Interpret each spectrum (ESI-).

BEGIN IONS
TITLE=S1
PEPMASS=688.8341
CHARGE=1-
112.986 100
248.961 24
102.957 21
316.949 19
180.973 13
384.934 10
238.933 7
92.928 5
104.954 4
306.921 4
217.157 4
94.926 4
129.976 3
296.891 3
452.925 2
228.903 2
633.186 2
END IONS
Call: Likely inorganic or metal-containing ion. Confidence 0.80. It comes off at 78 s. CE 28.

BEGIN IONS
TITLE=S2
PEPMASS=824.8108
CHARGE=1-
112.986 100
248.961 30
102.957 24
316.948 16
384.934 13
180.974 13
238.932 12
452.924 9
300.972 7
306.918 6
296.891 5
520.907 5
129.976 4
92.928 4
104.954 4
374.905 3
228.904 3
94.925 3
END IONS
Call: Probably not a sample metabolite as such: salt cluster ion, C12H12O24Na9K2-. Confidence 0.88. It comes off at 78 s. CE 28.

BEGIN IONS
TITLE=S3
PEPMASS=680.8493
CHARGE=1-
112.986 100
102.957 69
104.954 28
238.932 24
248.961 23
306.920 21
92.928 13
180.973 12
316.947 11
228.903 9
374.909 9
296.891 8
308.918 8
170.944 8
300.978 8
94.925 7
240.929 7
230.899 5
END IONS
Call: Likely inorganic or metal-containing ion. Confidence 0.80. It comes off at 78 s. CE 28.

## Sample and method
Organism or sample type: Mus musculus
Instrument: Thermo Q Exactive HF hybrid Orbitrap
Sample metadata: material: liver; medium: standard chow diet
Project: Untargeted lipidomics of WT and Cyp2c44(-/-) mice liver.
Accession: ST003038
